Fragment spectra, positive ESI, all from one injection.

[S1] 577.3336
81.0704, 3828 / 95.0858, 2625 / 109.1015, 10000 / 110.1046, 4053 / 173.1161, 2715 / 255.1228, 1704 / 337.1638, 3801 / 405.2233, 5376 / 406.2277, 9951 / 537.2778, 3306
Low-mass fragments fit 109.1015 C8H13+, 95.0858 C7H11+, 81.0704 C6H9+. Retention 12.5 min.

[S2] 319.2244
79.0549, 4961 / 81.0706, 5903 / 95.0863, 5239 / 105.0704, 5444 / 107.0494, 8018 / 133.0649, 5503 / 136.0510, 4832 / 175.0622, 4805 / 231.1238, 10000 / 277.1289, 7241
Low-mass fragments fit 107.0494 C7H7O+, 105.0704 C8H9+, 81.0706 C6H9+, 79.0549 C6H7+. Retention 12.0 min.

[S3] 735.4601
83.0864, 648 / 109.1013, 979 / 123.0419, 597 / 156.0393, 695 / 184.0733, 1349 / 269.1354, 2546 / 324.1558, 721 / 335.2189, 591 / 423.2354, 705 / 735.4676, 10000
Low-mass fragments fit 109.1013 C8H13+. Retention 12.8 min.

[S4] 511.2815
70.0658, 8516 C4H8N+ / 86.0970, 9214 C5H12N+ / 100.0399, 7480 C4H6NO2+ / 154.0501, 9741 C7H8NO3+ / 253.1953, 8521 C19H25+ / 281.1899, 7456 C20H25O+ / 386.2125, 7329 C26H28NO2+ / 404.2208, 10000 C23H32O6+• / 422.2297, 9272 / 495.2816, 8926
C29H39N2O6+; most likely C29H38N2O6 as [M+H]+. No structure assigned. Confidence 0.78. Retention 10.9 min.

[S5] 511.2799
100.0398, 6562 C4H6NO2+ / 109.1014, 5884 C8H13+ / 144.0292, 6167 C5H6NO4+ / 154.0497, 7075 C7H8NO3+ / 253.1956, 5059 C19H25+ / 386.2098, 5679 C23H30O5+• / 404.2209, 10000 C23H32O6+• / 422.2299, 9302 / 440.2406, 5366 / 495.2803, 9302
C29H39N2O6+; most likely C29H38N2O6 as [M+H]+. No structure assigned. Confidence 0.79. Retention 12.1 min.

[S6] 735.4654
79.0547, 318 C6H7+ / 81.0705, 592 C6H9+ / 83.0861, 311 C6H11+ / 95.0860, 341 C7H11+ / 109.1016, 1453 C8H13+ / 119.0862, 262 C9H11+ / 353.2316, 554 / 405.2260, 428 / 563.3555, 1272 / 735.4655, 10000 C41H67O11+ precursor
Ion formula probably C41H67O11+. This scan alone may not settle the call. Confidence 0.57. Retention 12.4 min.

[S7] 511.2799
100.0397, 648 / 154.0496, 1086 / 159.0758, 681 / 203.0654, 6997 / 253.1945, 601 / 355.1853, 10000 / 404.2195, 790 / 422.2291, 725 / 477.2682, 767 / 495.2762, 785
Ion formula probably C29H39N2O6+. This scan alone may not settle the call. Retention 11.8 min.

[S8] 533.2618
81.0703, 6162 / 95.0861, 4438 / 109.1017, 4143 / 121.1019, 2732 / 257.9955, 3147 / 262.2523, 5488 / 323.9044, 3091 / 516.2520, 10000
Ion formula C29H38N2NaO6+; adduct and structure open. This ion alone may not settle the call. Retention 13.5 min.

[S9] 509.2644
100.0398, 5518 C4H6NO2+ / 109.1015, 3472 C8H13+ / 144.0292, 3813 C5H6NO4+ / 154.0499, 3308 C7H8NO3+ / 251.1795, 3323 C19H23+ / 402.2032, 3201 C23H30O6+• / 420.2133, 6299 / 438.2253, 4434 / 475.2579, 6494 / 493.2681, 10000
Ion formula C29H37N2O6+; adduct and structure open. Likely class: Prenol lipids. Confidence 0.99. Retention 12.5 min.

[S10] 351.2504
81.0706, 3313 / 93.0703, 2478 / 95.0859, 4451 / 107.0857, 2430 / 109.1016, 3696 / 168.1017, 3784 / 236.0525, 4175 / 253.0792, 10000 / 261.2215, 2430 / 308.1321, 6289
Low-mass fragments fit 109.1016 C8H13+, 107.0857 C8H11+, 95.0859 C7H11+, 93.0703 C7H9+, 81.0706 C6H9+. Retention 12.7 min.

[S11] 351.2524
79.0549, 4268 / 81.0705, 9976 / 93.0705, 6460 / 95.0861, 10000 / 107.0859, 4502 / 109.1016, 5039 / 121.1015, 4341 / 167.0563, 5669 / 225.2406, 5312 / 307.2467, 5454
Low-mass fragments fit 121.1015 C9H13+, 109.1016 C8H13+, 107.0859 C8H11+, 95.0861 C7H11+, 93.0705 C7H9+, 81.0705 C6H9+, 79.0549 C6H7+. Retention 10.9 min.

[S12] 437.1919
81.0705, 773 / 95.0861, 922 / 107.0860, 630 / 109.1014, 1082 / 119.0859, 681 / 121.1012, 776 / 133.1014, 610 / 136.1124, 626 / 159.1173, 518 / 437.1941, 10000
Formula candidates: C21H29N2O8+ 0.60. Top candidate: [M+H]+ of C21H28N2O8. Assuming C21H29N2O8+: main product ions: 159.1173 C12H15+, 136.1124 C9H14N+, 133.1014 C10H13+, 121.1012 C9H13+, 119.0859 C9H11+, 109.1014 C8H13+, 107.0860 C8H11+, 95.0861 C7H11+, 81.0705 C6H9+. Retention 11.5 min.

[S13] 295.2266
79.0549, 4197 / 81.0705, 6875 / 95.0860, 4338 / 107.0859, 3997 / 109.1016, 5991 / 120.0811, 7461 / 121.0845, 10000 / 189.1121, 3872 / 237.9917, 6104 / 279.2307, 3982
Low-mass fragments fit 109.1016 C8H13+, 107.0859 C8H11+, 95.0860 C7H11+, 81.0705 C6H9+, 79.0549 C6H7+. Retention 11.6 min.

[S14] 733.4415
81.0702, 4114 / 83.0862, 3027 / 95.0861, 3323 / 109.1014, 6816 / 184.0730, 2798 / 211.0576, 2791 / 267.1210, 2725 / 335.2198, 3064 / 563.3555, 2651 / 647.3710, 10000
Low-mass fragments fit 109.1014 C8H13+, 95.0861 C7H11+, 83.0862 C6H11+, 81.0702 C6H9+. Retention 13.4 min.

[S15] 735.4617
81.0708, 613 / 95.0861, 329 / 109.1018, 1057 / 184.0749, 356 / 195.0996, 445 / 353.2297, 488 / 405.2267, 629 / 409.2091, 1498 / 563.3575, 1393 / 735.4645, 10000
Low-mass fragments fit 109.1018 C8H13+, 95.0861 C7H11+. Retention 12.5 min.

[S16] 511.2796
86.0970, 4866 C5H12N+ / 100.0398, 6157 C4H6NO2+ / 109.1014, 5093 C8H13+ / 154.0502, 9092 C7H8NO3+ / 253.1949, 6284 C19H25+ / 281.1893, 4724 / 386.2113, 5693 C26H28NO2+ / 404.2209, 10000 C23H32O6+• / 422.2337, 6909 C26H32NO4+ / 495.2800, 6636
C29H39N2O6+; most likely C29H38N2O6 as [M+H]+. No structure assigned. Confidence 0.78. Retention 11.2 min.

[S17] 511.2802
89.0603, 8794 / 100.0399, 7026 C4H6NO2+ / 154.0500, 10000 C7H8NO3+ / 253.1956, 5493 C19H25+ / 281.1900, 4978 C20H25O+ / 386.2112, 6152 C26H28NO2+ / 404.2209, 8350 C23H32O6+• / 422.2297, 8403 / 440.2403, 7256 / 495.2814, 7764
C29H39N2O6+; most likely C29H38N2O6 as [M+H]+. No structure assigned. This scan alone may not settle the call. Confidence 0.85. Retention 13.3 min.

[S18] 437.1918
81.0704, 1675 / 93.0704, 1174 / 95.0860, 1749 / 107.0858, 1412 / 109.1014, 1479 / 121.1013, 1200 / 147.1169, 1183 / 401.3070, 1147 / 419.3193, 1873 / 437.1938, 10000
Low-mass fragments fit 147.1169 C11H15+, 121.1013 C9H13+, 109.1014 C8H13+, 107.0858 C8H11+, 95.0860 C7H11+, 93.0704 C7H9+, 81.0704 C6H9+. Retention 11.7 min.

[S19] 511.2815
81.0707, 4744 C6H9+ / 86.0973, 4246 C5H12N+ / 95.0862, 4224 C7H11+ / 100.0399, 4729 C4H6NO2+ / 109.1019, 6440 C8H13+ / 154.0504, 10000 C7H8NO3+ / 253.1961, 5488 C19H25+ / 404.2232, 7075 C26H30NO3+ / 422.2338, 6895 C26H32NO4+ / 495.2852, 4688
C29H39N2O6+; most likely C29H38N2O6 as [M+H]+. No structure assigned. Confidence 0.78. Retention 11.2 min.

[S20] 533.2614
70.0762, 2067 / 81.0704, 2959 C6H9+ / 95.0860, 4634 C7H11+ / 119.0860, 4980 C9H11+ / 123.0420, 2854 C5H8NaO2+ / 262.2530, 6387 C18H32N+ / 296.9227, 3047 / 324.2372, 3237 / 507.4858, 2727 / 516.2537, 10000
C29H38N2NaO6+; most likely C29H38N2O6 as [M+Na]+. No structure assigned. This ion alone may not settle the call. Confidence 0.91. Retention 13.5 min.

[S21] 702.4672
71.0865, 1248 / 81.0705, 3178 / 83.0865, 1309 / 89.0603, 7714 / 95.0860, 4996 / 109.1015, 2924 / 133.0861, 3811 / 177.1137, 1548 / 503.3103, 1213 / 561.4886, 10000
Low-mass fragments fit 133.0861 C6H13O3+, 109.1015 C8H13+, 95.0860 C7H11+, 89.0603 C4H9O2+, 81.0705 C6H9+. Retention 13.5 min.

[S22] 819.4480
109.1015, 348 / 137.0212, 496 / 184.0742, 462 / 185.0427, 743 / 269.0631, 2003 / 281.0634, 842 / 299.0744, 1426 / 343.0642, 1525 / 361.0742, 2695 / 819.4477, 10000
Low-mass fragments fit 109.1015 C8H13+. Retention 13.2 min.

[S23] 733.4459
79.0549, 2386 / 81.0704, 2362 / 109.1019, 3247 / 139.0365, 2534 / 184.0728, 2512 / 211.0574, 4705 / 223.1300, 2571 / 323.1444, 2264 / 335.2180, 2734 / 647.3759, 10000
Low-mass fragments fit 109.1019 C8H13+, 81.0704 C6H9+, 79.0549 C6H7+. Retention 13.3 min.

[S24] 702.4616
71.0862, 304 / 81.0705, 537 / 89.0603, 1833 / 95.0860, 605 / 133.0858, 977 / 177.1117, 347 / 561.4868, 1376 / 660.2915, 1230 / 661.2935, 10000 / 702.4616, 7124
Low-mass fragments fit 133.0858 C6H13O3+, 95.0860 C7H11+, 89.0603 C4H9O2+, 81.0705 C6H9+. Retention 13.5 min.

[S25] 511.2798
100.0398, 2605 C4H6NO2+ / 139.0864, 2830 C7H11N2O+ / 154.0499, 3601 C7H8NO3+ / 253.1951, 2720 C19H25+ / 281.1902, 2566 C20H25O+ / 386.2093, 3142 C23H30O5+• / 404.2206, 4131 C23H32O6+• / 422.2310, 3706 / 477.2662, 10000 / 495.2760, 9907
C29H39N2O6+; most likely C29H38N2O6 as [M+H]+. No structure assigned. This scan alone may not settle the call. Confidence 0.91. Retention 11.7 min.

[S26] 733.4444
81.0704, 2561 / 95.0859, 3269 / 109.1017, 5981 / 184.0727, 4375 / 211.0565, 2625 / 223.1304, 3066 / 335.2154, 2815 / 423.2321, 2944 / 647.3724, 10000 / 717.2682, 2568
Low-mass fragments fit 109.1017 C8H13+, 95.0859 C7H11+, 81.0704 C6H9+. Retention 13.4 min.

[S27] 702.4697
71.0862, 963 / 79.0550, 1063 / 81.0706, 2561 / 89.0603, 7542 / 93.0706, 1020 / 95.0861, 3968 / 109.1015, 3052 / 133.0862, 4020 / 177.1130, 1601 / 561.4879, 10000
Low-mass fragments fit 133.0862 C6H13O3+, 109.1015 C8H13+, 95.0861 C7H11+, 93.0706 C7H9+, 89.0603 C4H9O2+, 81.0706 C6H9+, 71.0862 C5H11+. Retention 13.5 min.

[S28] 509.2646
100.0398, 4626 C4H6NO2+ / 109.1016, 3896 C8H13+ / 144.0290, 4402 C5H6NO4+ / 279.1741, 3110 C20H23O+ / 402.2059, 3567 C26H28NO3+ / 420.2150, 6460 / 438.2266, 3989 / 475.2581, 8398 / 483.0707, 3489 / 493.2689, 10000
Ion formula C29H37N2O6+; adduct and structure open. Likely class: Prenol lipids. Confidence 0.99. Retention 12.6 min.

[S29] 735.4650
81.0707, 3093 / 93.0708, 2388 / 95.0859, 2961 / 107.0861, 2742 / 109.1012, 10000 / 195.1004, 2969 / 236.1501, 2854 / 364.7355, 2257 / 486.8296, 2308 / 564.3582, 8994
Ion formula probably C41H67O11+. This scan alone may not settle the call. Retention 12.4 min.

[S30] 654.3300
83.0497, 2432 C5H7O+ / 91.0551, 460 C7H7+ / 147.1170, 2620 C11H15+ / 239.0470, 756 C11H12O4P+ / 337.0236, 4688 C11H15O8P2+ / 393.0852, 1678 / 469.1172, 1046 C21H27O8P2+ / 525.1803, 3247 C25H35O8P2+ / 581.2414, 7661 / 637.3046, 10000 C33H51O8P2+
[M+NH4]+ of C33H50O8P2; best candidate, uncertain: CC(C)(C)c1ccc(OP2(=O)OCC3(CO2)COP(=O)(Oc2ccc(C(C)(C)C)cc2C(C)(C)C)OC3)c(C(C)(C)C)c1. Likely class: Organic phosphoric acids and derivatives. Confidence 0.65. Retention 13.6 min.
Structure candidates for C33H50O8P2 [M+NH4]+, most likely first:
  CC(C)(C)c1ccc(OP2(=O)OCC3(CO2)COP(=O)(Oc2ccc(C(C)(C)C)cc2C(C)(C)C)OC3)c(C(C)(C)C)c1, p=0.65
  not listed, p=0.35

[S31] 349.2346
79.0548, 1429 C6H7+ / 81.0706, 2158 C6H9+ / 93.0705, 1763 C7H9+ / 107.0859, 1436 C8H11+ / 124.1126, 2517 / 125.1157, 2408 / 136.0524, 10000 C8H8O2+• / 137.0561, 4104 / 151.1119, 1677 C10H15O+ / 277.2160, 2827 C18H29O2+
Ion formula probably C19H34NaO4+. This ion alone may not settle the call. Confidence 0.71. Retention 12.1 min.

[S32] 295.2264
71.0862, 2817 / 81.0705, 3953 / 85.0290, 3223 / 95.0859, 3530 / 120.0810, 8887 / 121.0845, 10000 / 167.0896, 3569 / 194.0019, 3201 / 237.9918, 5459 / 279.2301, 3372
Low-mass fragments fit 95.0859 C7H11+, 85.0290 C4H5O2+, 81.0705 C6H9+, 71.0862 C5H11+. Retention 11.6 min.

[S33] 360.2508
81.0705, 7759 C6H9+ / 83.0861, 9146 C6H11+ / 95.0859, 8462 C7H11+ / 97.1017, 6167 C7H13+ / 109.1014, 6519 C8H13+ / 121.1015, 5601 C9H13+ / 135.1172, 6831 C10H15+ / 205.1944, 7422 / 223.2055, 9458 C15H27O+ / 345.2085, 10000
Ion formula probably C20H35NNaO3+. This ion alone may not settle the call. Confidence 0.68. Retention 11.6 min.

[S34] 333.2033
81.0704, 2094 C6H9+ / 93.0705, 1725 C7H9+ / 95.0860, 2378 C7H11+ / 105.0703, 1913 C8H9+ / 107.0860, 1819 C8H11+ / 119.0858, 2015 C9H11+ / 167.0564, 10000 / 273.1823, 8569 C16H26NaO2+ / 299.1992, 1831 / 317.2090, 5972
Ion formula probably C18H30NaO4+. Confidence 0.68. Retention 10.9 min.

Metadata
Source: Streptomyces clavuligerus
Acquired on: Q Exactive
Genotype: nocE overexpression
Extract: methanol
Title: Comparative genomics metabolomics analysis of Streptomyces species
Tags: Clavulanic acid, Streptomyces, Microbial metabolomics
